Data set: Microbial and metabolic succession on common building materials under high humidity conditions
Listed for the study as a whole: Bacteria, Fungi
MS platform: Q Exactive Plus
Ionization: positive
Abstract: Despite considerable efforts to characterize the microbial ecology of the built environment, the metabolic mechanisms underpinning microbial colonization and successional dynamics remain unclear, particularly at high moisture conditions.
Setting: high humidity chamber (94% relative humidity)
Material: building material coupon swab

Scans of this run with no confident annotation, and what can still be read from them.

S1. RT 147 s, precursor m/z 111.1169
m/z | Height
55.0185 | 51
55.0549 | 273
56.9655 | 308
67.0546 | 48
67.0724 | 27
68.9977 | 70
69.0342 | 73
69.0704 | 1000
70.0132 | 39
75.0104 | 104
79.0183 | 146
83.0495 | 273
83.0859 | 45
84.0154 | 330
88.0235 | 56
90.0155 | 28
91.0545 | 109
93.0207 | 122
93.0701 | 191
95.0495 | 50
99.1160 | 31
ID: Ion formula probably C8H15+.

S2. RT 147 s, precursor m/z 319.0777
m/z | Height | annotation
98.9844 | 1000 | H4O4P+
173.0206 | 244 | C3H10O6P+ (loss of C6H10O4)
244.9500 | 102 | 
ID: Ion formula probably C9H20O10P+. This ion alone may not settle the call.

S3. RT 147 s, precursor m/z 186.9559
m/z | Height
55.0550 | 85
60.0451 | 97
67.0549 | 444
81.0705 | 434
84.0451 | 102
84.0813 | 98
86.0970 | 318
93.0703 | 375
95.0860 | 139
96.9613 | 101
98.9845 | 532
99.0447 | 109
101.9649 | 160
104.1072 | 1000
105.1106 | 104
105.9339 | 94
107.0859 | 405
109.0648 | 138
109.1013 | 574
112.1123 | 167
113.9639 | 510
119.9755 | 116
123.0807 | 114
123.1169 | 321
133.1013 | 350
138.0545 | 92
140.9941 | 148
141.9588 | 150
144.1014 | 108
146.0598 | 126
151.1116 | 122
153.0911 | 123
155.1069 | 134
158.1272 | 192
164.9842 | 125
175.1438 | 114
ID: Reads as inorganic or metal-containing ion. A better scan would help confirm this.

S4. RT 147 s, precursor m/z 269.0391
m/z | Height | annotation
69.0703 | 34 | 
71.0134 | 53 | C3H3O2+ (loss of C3H12NaO6P)
71.0432 | 24 | 
86.8884 | 28 | 
89.0237 | 182 | C3H5O3+ (loss of C3H10NaO5P)
98.9848 | 34 | 
115.0368 | 67 | C3H8NaO3+ (loss of C3H7O5P)
131.0011 | 34 | 
137.0454 | 525 | C4H9O5+ (loss of C2H6NaO3P)
149.0231 | 45 | 
152.0569 | 31 | 
170.9145 | 62 | 
176.9922 | 1000 | C3H7NaO5P+ (loss of C3H8O3)
177.0069 | 135 | 
177.0542 | 34 | 
177.0915 | 52 | 
182.0531 | 30 | 
195.0027 | 297 | C3H9NaO6P+ (loss of C3H6O2)
195.1014 | 51 | 
228.9786 | 184 | 
250.8790 | 60 | 
251.0295 | 39 | 
269.0392 | 702 | C6H15NaO8P+ precursor
ID: [M+Na]+ of C6H15O8P; best candidate, uncertain: glycero-3-phospho-(1'-glycerol), O=P(O)(OCC(O)CO)OCC(O)CO.
Structure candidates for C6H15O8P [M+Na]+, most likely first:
glycero-3-phospho-(1'-glycerol), O=P(O)(OCC(O)CO)OCC(O)CO: 0.53
bis(1,3-dihydroxypropan-2-yl) hydrogen phosphate, O=P(O)(OC(CO)CO)OC(CO)CO: 0.08
none of these: 0.39

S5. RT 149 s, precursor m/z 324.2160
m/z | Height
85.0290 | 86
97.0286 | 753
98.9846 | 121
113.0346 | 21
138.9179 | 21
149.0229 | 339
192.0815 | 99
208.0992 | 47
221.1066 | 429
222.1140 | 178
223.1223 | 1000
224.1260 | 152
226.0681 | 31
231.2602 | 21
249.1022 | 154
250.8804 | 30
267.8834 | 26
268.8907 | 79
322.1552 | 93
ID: Ion formula probably C18H30NO4+.

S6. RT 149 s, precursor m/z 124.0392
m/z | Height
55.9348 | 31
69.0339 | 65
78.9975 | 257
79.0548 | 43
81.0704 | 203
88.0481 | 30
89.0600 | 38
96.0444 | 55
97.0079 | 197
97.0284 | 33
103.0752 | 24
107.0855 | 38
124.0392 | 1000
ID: Ion formula probably C6H6NO2+. May be an in-source fragment.

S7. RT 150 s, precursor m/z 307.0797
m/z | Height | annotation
69.0708 | 32 | 
70.0657 | 69 | 
84.0448 | 401 | 
98.9844 | 1000 | H4O4P+
124.1644 | 31 | 
130.0494 | 236 | 
162.0218 | 33 | 
173.0209 | 262 | C3H10O6P+ (loss of C5H10O4)
177.0328 | 131 | 
179.0481 | 30 | 
209.0603 | 40 | 
231.0437 | 70 | 
235.0206 | 35 | 
ID: Ion formula probably C8H20O10P+.
Structure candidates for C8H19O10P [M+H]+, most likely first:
O=P(O)(OCC(O)CO)OCC(O)C(O)C(O)CO (in silico): 0.20
none of these: 0.80

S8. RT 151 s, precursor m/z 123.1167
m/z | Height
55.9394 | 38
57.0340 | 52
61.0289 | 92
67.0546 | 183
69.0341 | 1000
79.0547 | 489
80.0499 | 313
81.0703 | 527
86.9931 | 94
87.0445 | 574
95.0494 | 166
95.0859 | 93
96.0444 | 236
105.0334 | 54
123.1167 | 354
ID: Ion formula probably C9H15+.

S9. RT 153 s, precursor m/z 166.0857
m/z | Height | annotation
59.0498 | 81 | C3H7O+ (loss of C6H5NO)
69.0340 | 99 | C4H5O+ (loss of C5H7NO)
73.0653 | 251 | C4H9O+ (loss of C5H3NO)
81.0701 | 36 | 
83.0494 | 45 | C5H7O+ (loss of C4H5NO)
84.9601 | 216 | 
87.0443 | 52 | C4H7O2+ (loss of C5H5N)
103.0545 | 38 | 
107.0858 | 48 | C8H11+ (loss of CHNO2)
109.0647 | 20 | 
111.0205 | 51 | 
120.0807 | 1000 | C8H10N+ phenylalanine immonium
121.0647 | 46 | C8H9O+ (loss of CH3NO)
121.0841 | 64 | 
121.1012 | 22 | 
131.0490 | 36 | 
149.0230 | 199 | 
149.0446 | 60 | 
166.0859 | 64 | C9H12NO2+ precursor
ID: [M+H]+ of C9H11NO2, probably Phenylalanine, NC(Cc1ccccc1)C(=O)O.
Structure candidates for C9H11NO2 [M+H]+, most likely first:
Phenylalanine, NC(Cc1ccccc1)C(=O)O: 0.86
none of these: 0.14

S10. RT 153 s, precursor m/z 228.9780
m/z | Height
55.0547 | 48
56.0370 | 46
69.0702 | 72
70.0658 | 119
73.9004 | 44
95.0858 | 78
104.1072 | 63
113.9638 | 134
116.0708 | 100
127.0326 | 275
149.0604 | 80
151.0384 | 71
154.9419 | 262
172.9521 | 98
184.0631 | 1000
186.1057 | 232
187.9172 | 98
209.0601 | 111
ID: No confident match or formula.

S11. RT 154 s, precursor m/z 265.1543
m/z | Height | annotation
62.0424 | 34 | 
72.0813 | 263 | C4H10N+ (loss of C10H11NO3)
72.9150 | 40 | 
98.9845 | 203 | 
113.8835 | 41 | 
120.0807 | 1000 | C8H10N+ (loss of C6H11NO3)
131.0021 | 83 | 
173.0208 | 86 | 
180.7791 | 46 | 
220.1180 | 81 | 
223.2461 | 44 | 
ID: Tentatively Phenylalanylvaline, CC(C)C(NC(=O)C(N)Cc1ccccc1)C(=O)O or a related isomer (C14H20N2O3, [M+H]+). Class: Carboxylic acids and derivatives.
Structure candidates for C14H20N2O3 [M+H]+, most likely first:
Phenylalanylvaline, CC(C)C(NC(=O)C(N)Cc1ccccc1)C(=O)O: 0.20
Valylphenylalanine, CC(C)C(N)C(=O)NC(Cc1ccccc1)C(=O)O: 0.03
none of these: 0.77

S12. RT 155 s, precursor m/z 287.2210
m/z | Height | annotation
62.0099 | 30 | 
69.0704 | 1000 | C5H9+
90.0061 | 33 | 
95.0494 | 55 | C6H7O+ (loss of C10H24O3)
98.9844 | 160 | 
107.0494 | 204 | C7H7O+ (loss of C9H24O3)
111.0637 | 29 | 
111.1169 | 881 | C8H15+ (loss of C8H16O4)
113.9636 | 67 | 
119.0855 | 710 | C9H11+ (loss of C7H20O4)
124.9996 | 48 | 
129.1022 | 81 | 
135.0802 | 191 | C9H11O+ (loss of C7H20O3)
158.9734 | 55 | 
160.9763 | 64 | 
226.2657 | 39 | 
263.2321 | 38 | 
ID: [M+H]+ of C16H30O4, probably 2,2,4-Trimethyl-1,3-pentadienol diisobutyrate, CC(C)C(=O)OCC(C)(C)C(OC(=O)C(C)C)C(C)C.
Structure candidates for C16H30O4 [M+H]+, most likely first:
2,2,4-Trimethyl-1,3-pentadienol diisobutyrate, CC(C)C(=O)OCC(C)(C)C(OC(=O)C(C)C)C(C)C: 0.79
none of these: 0.21

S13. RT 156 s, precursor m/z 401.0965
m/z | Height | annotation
91.9871 | 22 | 
98.9258 | 25 | 
98.9844 | 1000 | H4O4P+
114.0916 | 57 | 
127.0154 | 794 | C2H8O4P+
128.8616 | 24 | 
148.8131 | 26 | 
168.8417 | 29 | 
173.1019 | 26 | 
201.0521 | 248 | C5H14O6P+
228.9785 | 31 | 
244.9510 | 26 | 
ID: Ion formula probably C10H27O12P2+.
Structure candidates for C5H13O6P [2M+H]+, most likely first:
2,3-dihydroxypropyl ethyl hydrogen phosphate, CCOP(=O)(O)OCC(O)CO: 0.30
1,3-dihydroxypropan-2-yl ethyl hydrogen phosphate, CCOP(=O)(O)OC(CO)CO: 0.19
none of these: 0.51

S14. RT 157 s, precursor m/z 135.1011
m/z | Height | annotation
57.0340 | 28 | 
59.0498 | 84 | C3H7O+ (loss of C3H8O2)
69.0341 | 82 | C4H5O+ (loss of C2H10O2)
73.0289 | 33 | 
73.0654 | 1000 | C4H9O+ (piece *CCOCC)
89.0601 | 214 | C4H9O2+ (loss of C2H6O)
91.0544 | 25 | 
95.0496 | 54 | 
107.0493 | 78 | 
107.0857 | 34 | 
ID: [M+H]+ of C6H14O3, probably 2-(2-Ethoxyethoxy)ethanol, CCOCCOCCO. Class: Organooxygen compounds.
Structure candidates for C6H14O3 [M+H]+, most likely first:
2-(2-Ethoxyethoxy)ethanol, CCOCCOCCO: 0.77
none of these: 0.23

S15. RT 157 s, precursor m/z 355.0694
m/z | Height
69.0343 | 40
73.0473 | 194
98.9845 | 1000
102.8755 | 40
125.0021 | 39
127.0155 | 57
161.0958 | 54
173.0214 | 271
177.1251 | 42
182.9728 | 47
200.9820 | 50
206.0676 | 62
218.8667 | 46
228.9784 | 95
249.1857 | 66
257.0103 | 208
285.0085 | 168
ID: Reads as siloxane background ion. A better scan would help confirm this.

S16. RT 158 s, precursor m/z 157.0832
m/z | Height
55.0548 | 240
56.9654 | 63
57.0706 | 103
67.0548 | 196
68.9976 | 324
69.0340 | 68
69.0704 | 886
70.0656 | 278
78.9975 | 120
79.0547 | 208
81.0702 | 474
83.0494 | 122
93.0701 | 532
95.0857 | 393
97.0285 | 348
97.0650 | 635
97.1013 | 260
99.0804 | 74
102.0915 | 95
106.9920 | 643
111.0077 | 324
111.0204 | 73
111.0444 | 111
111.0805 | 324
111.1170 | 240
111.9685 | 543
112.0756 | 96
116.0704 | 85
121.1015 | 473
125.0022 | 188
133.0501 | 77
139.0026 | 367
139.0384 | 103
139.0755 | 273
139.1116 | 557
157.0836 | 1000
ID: Low-mass fragments fit 116.0704 C5H10NO2+, 112.0756 C6H10NO+, 111.0444 C6H7O2+, 97.0285 C5H5O2+, 83.0494 C5H7O+, 57.0706 C4H9+.
